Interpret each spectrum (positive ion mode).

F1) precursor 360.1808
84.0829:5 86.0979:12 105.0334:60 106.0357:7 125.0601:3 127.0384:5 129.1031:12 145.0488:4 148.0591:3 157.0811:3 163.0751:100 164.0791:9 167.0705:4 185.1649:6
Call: [M+NH4]+ of C20H22O5; best candidate, uncertain: Di(propylene glycol) dibenzoate, CC(COCC(C)OC(=O)c1ccccc1)OC(=O)c1ccccc1. Likely class: Benzene and substituted derivatives. Observed at 0.9 min.
Annotated peaks: 163.0751 C10H11O2+ loss of C10H15NO3 | 145.0488 C6H9O4+ | 127.0384 C6H7O3+ | 105.0334 C7H5O+
Ranked candidates for C20H22O5 [M+NH4]+: Di(propylene glycol) dibenzoate, CC(COCC(C)OC(=O)c1ccccc1)OC(=O)c1ccccc1 (0.61) | 2-(2-benzoyloxypropoxy)propyl benzoate, CC(COC(=O)c1ccccc1)OCC(C)OC(=O)c1ccccc1 (0.14) | 2-(1-benzoyloxypropan-2-yloxy)propyl benzoate, CC(COC(=O)c1ccccc1)OC(C)COC(=O)c1ccccc1 (0.06) | 3-(3-benzoyloxypropoxy)propyl benzoate, O=C(OCCCOCCCOC(=O)c1ccccc1)c1ccccc1 (0.04) | not listed (0.15)

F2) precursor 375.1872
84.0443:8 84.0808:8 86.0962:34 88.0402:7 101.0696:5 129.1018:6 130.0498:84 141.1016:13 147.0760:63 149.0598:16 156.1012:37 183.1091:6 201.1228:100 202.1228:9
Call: Tentatively Asp-Ile-Gln, CCC(C)C(NC(=O)C(N)CC(=O)O)C(=O)NC(CCC(N)=O)C(=O)O or a related isomer (C15H26N4O7, [M+H]+). Likely class: Polypeptides. Observed at 0.4 min.
Annotated peaks: 202.1228 C13H16NO+ loss of C2H11N3O6 | 201.1228 C9H17N2O3+ loss of C6H10N2O4 | 183.1091 C4H15N4O4+ loss of C11H12O3 | 156.1012 C8H14NO2+ | 149.0598 C9H9O2+ | 147.0760 C5H11N2O3+ | 141.1016 C7H13N2O+ | 130.0498 C5H8NO3+ | 129.1018 C6H13N2O+ | 101.0696 C4H9N2O+ | 88.0402 C3H6NO2+ | 86.0962 C5H12N+ | 84.0808 C5H10N+ | 84.0443 C4H6NO+
Ranked candidates for C15H26N4O7 [M+H]+: Asp-Ile-Gln, CCC(C)C(NC(=O)C(N)CC(=O)O)C(=O)NC(CCC(N)=O)C(=O)O (0.37) | not listed (0.63)

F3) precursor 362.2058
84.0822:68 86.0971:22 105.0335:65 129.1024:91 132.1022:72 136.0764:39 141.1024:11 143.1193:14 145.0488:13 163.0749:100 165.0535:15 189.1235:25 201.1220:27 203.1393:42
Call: By mass alone: 86.0971 C5H12N+, 84.0822 C5H10N+. No formula scored well. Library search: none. Observed at 0.7 min.

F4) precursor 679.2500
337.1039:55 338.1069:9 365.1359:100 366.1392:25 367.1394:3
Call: Tentative formulas, best first: C29H43O18+ (97% of fragment height). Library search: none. Observed at 0.1 min.

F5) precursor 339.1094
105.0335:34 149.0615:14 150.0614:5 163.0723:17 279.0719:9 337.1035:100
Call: [M+Na]+ of C18H18O5; best candidate, uncertain: Diethylene glycol dibenzoate, O=C(OCCOCCOC(=O)c1ccccc1)c1ccccc1. What was isolated is the M+2 isotope of that ion. Observed at 0.2 min.

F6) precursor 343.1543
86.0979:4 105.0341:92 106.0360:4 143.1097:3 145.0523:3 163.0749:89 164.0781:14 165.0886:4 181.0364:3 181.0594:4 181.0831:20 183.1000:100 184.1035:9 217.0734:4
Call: Tentatively Di(propylene glycol) dibenzoate, CC(COCC(C)OC(=O)c1ccccc1)OC(=O)c1ccccc1 or a related isomer (C20H22O5, [M+H]+). Observed at 1.1 min.
Annotated peaks: 183.1000 C10H15O3+ loss of C10H8O2 | 163.0749 C10H11O2+ loss of C10H12O3 | 105.0341 C7H5O+
Ranked candidates for C20H22O5 [M+H]+: Di(propylene glycol) dibenzoate, CC(COCC(C)OC(=O)c1ccccc1)OC(=O)c1ccccc1 (0.31) | 2-(2-benzoyloxypropoxy)propyl benzoate, CC(COC(=O)c1ccccc1)OCC(C)OC(=O)c1ccccc1 (0.20) | 3-(3-benzoyloxypropoxy)propyl benzoate, O=C(OCCCOCCCOC(=O)c1ccccc1)c1ccccc1 (0.10) | 3-(2-benzoyloxypropoxy)propyl benzoate, CC(COCCCOC(=O)c1ccccc1)OC(=O)c1ccccc1 (0.04) | not listed (0.35)

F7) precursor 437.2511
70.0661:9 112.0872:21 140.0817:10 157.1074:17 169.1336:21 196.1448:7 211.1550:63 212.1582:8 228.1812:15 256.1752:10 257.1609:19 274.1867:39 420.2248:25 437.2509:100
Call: Ion C20H33N6O5+, likely [M+H]+ of C20H32N6O5; structure open. Likely class: Polypeptides. This scan alone may not settle the call. Observed at 0.5 min.
Annotated peaks: 437.2509 precursor | 420.2248 C20H30N5O5+ loss of NH3 | 274.1867 C11H24N5O3+ loss of C9H9NO2 | 257.1609 C11H21N4O3+ loss of C9H12N2O2 | 256.1752 C11H22N5O2+ loss of C9H11NO3 | 228.1812 C10H22N5O+ | 211.1550 C10H19N4O+ | 196.1448 C10H18N3O+ | 169.1336 C9H17N2O+ | 157.1074 C6H13N4O+ | 140.0817 C6H10N3O+ | 112.0872 C5H10N3+ | 70.0661 C4H8N+
Ranked candidates for C20H32N6O5 [M+H]+: Arg-Val-Tyr, CC(C)C(NC(=O)C(N)CCCN=C(N)N)C(=O)NC(Cc1ccc(O)cc1)C(=O)O (0.39) | not listed (0.61)

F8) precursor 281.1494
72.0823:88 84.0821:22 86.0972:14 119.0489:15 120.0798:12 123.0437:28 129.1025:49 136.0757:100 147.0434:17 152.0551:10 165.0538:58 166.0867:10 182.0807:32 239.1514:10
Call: Ion C14H21N2O4+, likely [M+H]+ of C14H20N2O4; structure open. Likely class: Carboxylic acids and derivatives. Observed at 0.6 min.
Annotated peaks: 182.0807 C9H12NO3+ loss of C5H9NO | 166.0867 C9H12NO2+ loss of C5H9NO2 | 165.0538 C9H9O3+ loss of C5H12N2O | 147.0434 C9H7O2+ loss of C5H14N2O2 | 136.0757 C8H10NO+ loss of C6H11NO3 | 129.1025 C6H13N2O+ loss of C8H8O3 | 123.0437 C7H7O2+ loss of C7H14N2O2 | 120.0798 C8H10N+ loss of C6H11NO4 | 119.0489 C8H7O+ loss of C6H14N2O3 | 86.0972 C5H12N+ loss of C9H9NO4 | 84.0821 C5H10N+ loss of C9H11NO4 | 72.0823 C4H10N+
Ranked candidates for C14H20N2O4 [M+H]+: Val-Tyr, CC(C)C(N)C(=O)NC(Cc1ccc(O)cc1)C(=O)O (0.30) | CCCC(N)C(=O)NC(Cc1ccc(O)cc1)C(=O)O (0.04) | not listed (0.66)

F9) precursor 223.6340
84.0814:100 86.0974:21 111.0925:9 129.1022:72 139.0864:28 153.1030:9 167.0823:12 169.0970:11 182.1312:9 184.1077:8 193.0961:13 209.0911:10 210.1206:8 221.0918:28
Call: No formula scored well. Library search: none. Observed at 0.5 min.

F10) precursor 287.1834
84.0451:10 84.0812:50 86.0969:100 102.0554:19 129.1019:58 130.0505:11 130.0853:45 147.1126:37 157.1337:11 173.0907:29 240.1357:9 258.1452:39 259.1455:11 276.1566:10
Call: By mass alone: 86.0969 C5H12N+, 84.0812 C5H10N+. No formula scored well. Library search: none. Observed at 0.5 min.

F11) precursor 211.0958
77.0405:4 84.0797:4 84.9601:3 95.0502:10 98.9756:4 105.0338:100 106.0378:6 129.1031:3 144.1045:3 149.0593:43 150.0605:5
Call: Likely 2-(2-Hydroxyethoxy)ethyl benzoate, O=C(OCCOCCO)c1ccccc1 (C11H14O4, [M+H]+). Likely class: Benzene and substituted derivatives. Observed at 0.8 min.
Annotated peaks: 149.0593 C9H9O2+ loss of C2H6O2 | 105.0338 C7H5O+ benzoyl | 95.0502 C6H7O+ loss of C5H8O3
Ranked candidates for C11H14O4 [M+H]+: 2-(2-Hydroxyethoxy)ethyl benzoate, O=C(OCCOCCO)c1ccccc1 (0.74) | not listed (0.26)

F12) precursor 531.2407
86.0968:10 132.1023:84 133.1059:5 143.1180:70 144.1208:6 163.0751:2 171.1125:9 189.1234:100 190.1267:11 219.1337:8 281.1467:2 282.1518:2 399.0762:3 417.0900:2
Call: Best ion formula, uncertain: C20H39N2O14+. This ion alone may not settle the call. Observed at 0.7 min.
Annotated peaks: 219.1337 C9H19N2O4+ | 189.1234 C8H17N2O3+ | 171.1125 C8H15N2O2+ | 143.1180 C7H15N2O+ | 132.1023 C6H14NO2+ | 86.0968 C5H12N+

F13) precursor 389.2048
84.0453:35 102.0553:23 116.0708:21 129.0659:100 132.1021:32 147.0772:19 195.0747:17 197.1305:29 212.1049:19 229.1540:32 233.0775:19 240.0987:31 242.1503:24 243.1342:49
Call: Tentatively Glu-Gln-Leu, CC(C)CC(NC(=O)C(CCC(N)=O)NC(=O)C(N)CCC(=O)O)C(=O)O or a related isomer (C16H28N4O7, [M+H]+). Observed at 1.0 min.
Annotated peaks: 243.1342 C11H19N2O4+ loss of C5H10N2O3 | 242.1503 C11H20N3O3+ loss of C5H9NO4 | 240.0987 C10H14N3O4+ loss of C6H15NO3 | 233.0775 C8H13N2O6+ loss of C8H16N2O | 229.1540 C11H21N2O3+ loss of C5H8N2O4 | 197.1305 C10H17N2O2+ loss of C6H12N2O5 | 147.0772 C5H11N2O3+ | 132.1021 C6H14NO2+ | 129.0659 C5H9N2O2+ | 116.0708 C5H10NO2+ | 102.0553 C4H8NO2+ | 84.0453 C4H6NO+
Ranked candidates for C16H28N4O7 [M+H]+: Glu-Gln-Leu, CC(C)CC(NC(=O)C(CCC(N)=O)NC(=O)C(N)CCC(=O)O)C(=O)O (0.24) | Glu-Gln-Ile, CCC(C)C(NC(=O)C(CCC(N)=O)NC(=O)C(N)CCC(=O)O)C(=O)O (0.06) | Gln-Glu-Leu, CC(C)CC(NC(=O)C(CCC(=O)O)NC(=O)C(N)CCC(N)=O)C(=O)O (0.03) | not listed (0.67)

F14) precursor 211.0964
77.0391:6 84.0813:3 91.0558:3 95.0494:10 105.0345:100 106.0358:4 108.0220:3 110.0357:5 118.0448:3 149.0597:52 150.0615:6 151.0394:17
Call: Likely 2-(2-Hydroxyethoxy)ethyl benzoate, O=C(OCCOCCO)c1ccccc1 (C11H14O4, [M+H]+). Likely class: Benzene and substituted derivatives. Observed at 0.9 min.
Annotated peaks: 151.0394 C8H7O3+ loss of C3H8O | 149.0597 C9H9O2+ loss of C2H6O2 | 105.0345 C7H5O+ benzoyl | 95.0494 C6H7O+ loss of C5H8O3 | 77.0391 C6H5+ phenyl
Ranked candidates for C11H14O4 [M+H]+: 2-(2-Hydroxyethoxy)ethyl benzoate, O=C(OCCOCCO)c1ccccc1 (0.74) | not listed (0.26)

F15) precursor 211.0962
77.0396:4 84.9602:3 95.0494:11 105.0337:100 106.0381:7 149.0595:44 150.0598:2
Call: Likely 2-(2-Hydroxyethoxy)ethyl benzoate, O=C(OCCOCCO)c1ccccc1 (C11H14O4, [M+H]+). Likely class: Benzene and substituted derivatives. Observed at 0.1 min.
Annotated peaks: 149.0595 C9H9O2+ loss of C2H6O2 | 105.0337 C7H5O+ benzoyl | 95.0494 C6H7O+ loss of C5H8O3 | 77.0396 C6H5+ phenyl
Ranked candidates for C11H14O4 [M+H]+: 2-(2-Hydroxyethoxy)ethyl benzoate, O=C(OCCOCCO)c1ccccc1 (0.75) | not listed (0.25)

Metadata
Organism: Homo sapiens
Acquired on: maXis
Preparation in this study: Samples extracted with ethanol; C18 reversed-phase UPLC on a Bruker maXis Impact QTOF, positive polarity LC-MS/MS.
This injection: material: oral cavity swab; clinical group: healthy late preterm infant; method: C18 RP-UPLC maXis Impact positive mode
